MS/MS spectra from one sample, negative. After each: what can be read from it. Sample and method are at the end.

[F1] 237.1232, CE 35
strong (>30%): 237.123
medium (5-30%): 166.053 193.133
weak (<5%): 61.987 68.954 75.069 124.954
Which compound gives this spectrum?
Ion formula probably C12H17N2O3-. A better scan would help confirm this. tR 23.5 min.

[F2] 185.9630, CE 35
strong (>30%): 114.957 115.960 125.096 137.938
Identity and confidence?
Likely inorganic or metal-containing ion. Estimated probability 0.80. tR 23.7 min.

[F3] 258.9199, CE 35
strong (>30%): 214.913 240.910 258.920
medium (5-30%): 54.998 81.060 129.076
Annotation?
Likely inorganic or metal-containing ion. Estimated probability 0.65. tR 23.8 min.

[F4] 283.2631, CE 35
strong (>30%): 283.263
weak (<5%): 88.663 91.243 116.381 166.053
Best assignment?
The ion is C18H35O2-. A better scan would help confirm this. tR 23.5 min.

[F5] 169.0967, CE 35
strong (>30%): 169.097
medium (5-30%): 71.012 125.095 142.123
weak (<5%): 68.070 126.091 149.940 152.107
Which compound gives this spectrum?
The ion is C8H13N2O2-. A better scan would help confirm this. tR 23.7 min.

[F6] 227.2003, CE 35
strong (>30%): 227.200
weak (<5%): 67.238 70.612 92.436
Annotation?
Ion formula probably C14H27O2-. A better scan would help confirm this. tR 23.6 min.

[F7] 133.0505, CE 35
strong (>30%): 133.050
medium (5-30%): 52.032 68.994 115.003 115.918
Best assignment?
Ion formula probably C5H9O4-. The spectrum may be mixed. tR 23.8 min.

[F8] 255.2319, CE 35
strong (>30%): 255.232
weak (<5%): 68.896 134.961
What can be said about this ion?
Ion formula probably C16H31O2-. A better scan would help confirm this. tR 23.9 min.

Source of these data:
Species: Mus musculus
MS platform: Thermo Q Exactive Orbitrap
Study design: Atlas of mouse fetal tissue metabolism from mid to late gestation in normal and diabetic (Akita) pregnancy, using 13C-glucose infusion of dams. Fetal brain and heart and maternal serum were compared across embryonic days and maternal genotype.
Run details: time: embryonic day 18; health: normal pregnancy (euglycemic); treatment: 13C-glucose infusion of dam for 3 hours; genotype: wild type dam; material: maternal serum
Study: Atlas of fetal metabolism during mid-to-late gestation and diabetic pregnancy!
